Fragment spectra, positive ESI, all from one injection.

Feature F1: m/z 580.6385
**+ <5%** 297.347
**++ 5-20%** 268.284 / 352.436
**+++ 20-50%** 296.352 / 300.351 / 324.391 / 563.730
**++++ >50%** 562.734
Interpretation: Reads as inorganic or metal-containing ion. Confidence 0.80. Elutes at 4388 s.

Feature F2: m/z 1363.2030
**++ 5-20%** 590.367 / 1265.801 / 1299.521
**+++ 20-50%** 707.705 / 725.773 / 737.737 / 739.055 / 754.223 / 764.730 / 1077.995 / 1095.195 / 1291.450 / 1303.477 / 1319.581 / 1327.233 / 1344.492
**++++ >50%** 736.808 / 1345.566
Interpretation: Tentative composition C94H156NO4+. This ion alone may not settle the call. Much of the strong signal is not assigned to this ion. Elutes at 4336 s.

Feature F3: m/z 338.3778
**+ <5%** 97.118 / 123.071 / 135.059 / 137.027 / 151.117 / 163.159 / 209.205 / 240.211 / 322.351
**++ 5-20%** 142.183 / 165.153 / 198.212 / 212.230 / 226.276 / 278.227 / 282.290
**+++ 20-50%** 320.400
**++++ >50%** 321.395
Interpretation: Tentative composition C23H48N+. A better scan would help confirm this. Much of the strong signal is not assigned to this ion. Elutes at 4353 s.

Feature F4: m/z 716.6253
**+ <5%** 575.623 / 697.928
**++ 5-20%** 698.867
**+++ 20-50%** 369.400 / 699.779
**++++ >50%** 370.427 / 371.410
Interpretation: Tentative composition C49H80NO2+. The selected precursor is its M+2 isotope peak. Elutes at 4311 s.

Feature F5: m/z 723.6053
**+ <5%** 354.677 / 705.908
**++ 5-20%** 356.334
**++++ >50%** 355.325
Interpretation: Tentative composition C49H80NaO2+. A better scan would help confirm this. Much of the strong signal is not assigned to this ion. Elutes at 4383 s.

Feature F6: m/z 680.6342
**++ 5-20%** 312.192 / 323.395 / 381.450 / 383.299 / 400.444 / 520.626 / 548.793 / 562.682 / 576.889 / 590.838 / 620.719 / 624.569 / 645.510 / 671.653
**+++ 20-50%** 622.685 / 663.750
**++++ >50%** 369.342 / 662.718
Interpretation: Tentative composition C46H82NO2+. A better scan would help confirm this. Elutes at 4391 s.

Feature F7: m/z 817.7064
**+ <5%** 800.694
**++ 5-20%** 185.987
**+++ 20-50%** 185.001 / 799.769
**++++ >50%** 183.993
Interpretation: Tentative composition C47H96N2O6P+. The selected precursor is its M+2 isotope peak. Elutes at 4351 s.

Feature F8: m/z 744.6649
**+ <5%** 184.060
**++ 5-20%** 603.587 [C44H75+] / 726.990 / 727.746
**++++ >50%** 369.340 [C26H43N+•]
Interpretation: Tentative composition C51H86NO2+. A better scan would help confirm this. Confidence 0.72. Elutes at 4387 s.

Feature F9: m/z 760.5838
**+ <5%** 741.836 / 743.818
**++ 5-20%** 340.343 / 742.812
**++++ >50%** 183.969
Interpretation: Tentative composition C42H83NO8P+. A better scan would help confirm this. Much of the strong signal is not assigned to this ion. Elutes at 4375 s.

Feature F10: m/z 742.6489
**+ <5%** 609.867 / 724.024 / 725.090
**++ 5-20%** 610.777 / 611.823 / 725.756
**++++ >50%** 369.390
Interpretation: Tentative composition C51H84NO2+. A better scan would help confirm this. Much of the strong signal is not assigned to this ion. Elutes at 4347 s.

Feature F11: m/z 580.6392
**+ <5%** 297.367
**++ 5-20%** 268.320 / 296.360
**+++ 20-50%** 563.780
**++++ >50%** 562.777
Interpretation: Reads as inorganic or metal-containing ion. A better scan would help confirm this. Confidence 0.78. Elutes at 4324 s.

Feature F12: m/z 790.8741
**+ <5%** 184.074 / 296.332 [C20H42N+] / 506.567 [C35H72N+] / 520.582 [C36H74N+] / 535.601 / 538.592 [C36H76NO+] / 562.629 [C39H80N+] / 772.865 [C54H110N+ (H2O lost)] / 773.869
**++ 5-20%** 534.598 [C37H76N+]
**++++ >50%** 790.875 [C54H112NO+ precursor]
Interpretation: [M+H]+ of C54H111NO; a weak lead is N,N-dioctadecyloctadecan-1-amine oxide, CCCCCCCCCCCCCCCCCC[N+]([O-])(CCCCCCCCCCCCCCCCCC)CCCCCCCCCCCCCCCCCC or something close to it. Confidence 0.60. Elutes at 4378 s.
Structure candidates for C54H111NO [M+H]+, most likely first: 0.60 N,N-dioctadecyloctadecan-1-amine oxide, CCCCCCCCCCCCCCCCCC[N+]([O-])(CCCCCCCCCCCCCCCCCC)CCCCCCCCCCCCCCCCCC; 0.40 other

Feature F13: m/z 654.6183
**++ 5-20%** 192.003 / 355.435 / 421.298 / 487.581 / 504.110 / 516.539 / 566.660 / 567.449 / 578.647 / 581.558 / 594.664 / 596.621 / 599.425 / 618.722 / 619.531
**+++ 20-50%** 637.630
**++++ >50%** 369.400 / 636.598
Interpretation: Tentative composition C44H80NO2+. A better scan would help confirm this. Elutes at 4381 s.

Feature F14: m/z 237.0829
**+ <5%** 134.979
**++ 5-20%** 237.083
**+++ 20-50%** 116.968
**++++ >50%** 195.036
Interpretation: Probably not a sample metabolite as such: calcium adduct ion, CaC8H21O3S+. Confidence 0.93. Elutes at 4319 s.

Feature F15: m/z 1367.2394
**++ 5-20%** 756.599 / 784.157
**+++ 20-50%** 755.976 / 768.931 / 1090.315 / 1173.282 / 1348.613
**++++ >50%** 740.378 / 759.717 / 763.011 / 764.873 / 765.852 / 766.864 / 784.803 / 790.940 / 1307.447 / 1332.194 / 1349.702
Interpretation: Tentative composition C94H160NO4+. This ion alone may not settle the call. Much of the strong signal is not assigned to this ion. Elutes at 4377 s.

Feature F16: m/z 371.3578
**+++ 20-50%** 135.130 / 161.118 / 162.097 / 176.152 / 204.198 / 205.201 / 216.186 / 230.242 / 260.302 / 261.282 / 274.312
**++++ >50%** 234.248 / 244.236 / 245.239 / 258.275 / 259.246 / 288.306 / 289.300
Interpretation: Tentative composition C27H45+. The selected precursor is its M+2 isotope peak. Elutes at 4337 s.

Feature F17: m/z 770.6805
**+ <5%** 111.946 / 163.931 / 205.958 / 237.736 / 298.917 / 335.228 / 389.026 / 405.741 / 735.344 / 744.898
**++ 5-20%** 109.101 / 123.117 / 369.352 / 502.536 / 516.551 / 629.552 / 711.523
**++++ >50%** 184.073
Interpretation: By mass alone: 123.117 C9H15+, 109.101 C8H13+. Elutes at 4392 s.

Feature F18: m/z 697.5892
**+ <5%** 95.085 / 109.101 / 135.117 / 147.117 [C11H15+] / 149.133 / 161.133 [C12H17+] / 175.148
**++ 5-20%** 369.352 [C27H45+] / 580.639
**++++ >50%** 329.245 [C20H34NaO2+] / 697.589 [C47H78NaO2+ precursor]
Interpretation: Ion C47H78NaO2+, likely [M+Na]+ of C47H78O2; structure open. Confidence 0.95. Elutes at 4370 s.

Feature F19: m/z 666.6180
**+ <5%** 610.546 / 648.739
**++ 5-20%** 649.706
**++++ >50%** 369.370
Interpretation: The ion is C45H80NO2+. A better scan would help confirm this. Elutes at 4355 s.

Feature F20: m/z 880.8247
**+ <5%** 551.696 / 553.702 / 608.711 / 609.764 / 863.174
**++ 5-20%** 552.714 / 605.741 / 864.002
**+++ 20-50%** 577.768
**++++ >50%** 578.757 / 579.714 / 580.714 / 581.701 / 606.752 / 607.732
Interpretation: Tentative composition C55H108NO6+. The selected precursor is its M+2 isotope peak. Elutes at 4325 s.

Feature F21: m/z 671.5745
**++ 5-20%** 97.101 [C7H13+] / 105.070 [C8H9+] / 107.086 [C8H11+] / 121.101 [C9H13+] / 123.117 [C9H15+] / 215.179 [C16H23+] / 217.195 [C16H25+] / 243.212 [C18H27+]
**+++ 20-50%** 95.085 [C7H11+] / 109.101 [C8H13+] / 135.117 [C10H15+] / 147.117 [C11H15+] / 149.133 [C11H17+] / 161.133 [C12H17+] / 175.149 [C13H19+] / 369.352 [C27H45+] / 671.576 [C45H76NaO2+ precursor]
**++++ >50%** 303.230 [C18H32NaO2+]
Interpretation: A weak lead: CE 18:2, C45H76O2, [M+Na]+. Confidence 0.54. Elutes at 4366 s.

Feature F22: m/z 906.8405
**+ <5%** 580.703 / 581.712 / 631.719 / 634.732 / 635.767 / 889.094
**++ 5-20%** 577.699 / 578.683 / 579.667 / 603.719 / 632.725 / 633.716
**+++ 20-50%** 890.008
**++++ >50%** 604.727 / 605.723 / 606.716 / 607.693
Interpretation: Tentative composition C57H110NO6+. The selected precursor is its M+2 isotope peak. Elutes at 4326 s.

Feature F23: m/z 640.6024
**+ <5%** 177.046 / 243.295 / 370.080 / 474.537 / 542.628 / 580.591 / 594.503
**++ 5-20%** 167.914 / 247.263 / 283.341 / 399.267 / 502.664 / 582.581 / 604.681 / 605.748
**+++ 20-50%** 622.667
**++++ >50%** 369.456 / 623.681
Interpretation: Tentative composition C43H78NO2+. A better scan would help confirm this. Elutes at 4355 s.

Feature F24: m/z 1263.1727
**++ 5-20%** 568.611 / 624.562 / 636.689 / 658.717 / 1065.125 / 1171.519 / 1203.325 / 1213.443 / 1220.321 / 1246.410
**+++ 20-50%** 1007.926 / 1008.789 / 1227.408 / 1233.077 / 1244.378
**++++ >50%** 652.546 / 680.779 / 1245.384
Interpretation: Tentative composition C86H152NO4+. This ion alone may not settle the call. Elutes at 4359 s.

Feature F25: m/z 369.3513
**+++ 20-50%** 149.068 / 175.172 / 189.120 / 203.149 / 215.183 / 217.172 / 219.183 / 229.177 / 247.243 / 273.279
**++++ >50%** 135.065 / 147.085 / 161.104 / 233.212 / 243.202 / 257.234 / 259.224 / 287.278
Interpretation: The ion is C27H45+. A better scan would help confirm this. Much of the strong signal is not assigned to this ion. Elutes at 4338 s.

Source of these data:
Organism or sample type: Homo sapiens
MS platform: LTQ Orbitrap Velos
This injection: time: 24 h; material: primary lung fibroblasts; treatment: icMERS-CoV infection; method: lipidomics LC-MS/MS, positive mode, HSS T3, LTQ Orbitrap Velos
Dataset: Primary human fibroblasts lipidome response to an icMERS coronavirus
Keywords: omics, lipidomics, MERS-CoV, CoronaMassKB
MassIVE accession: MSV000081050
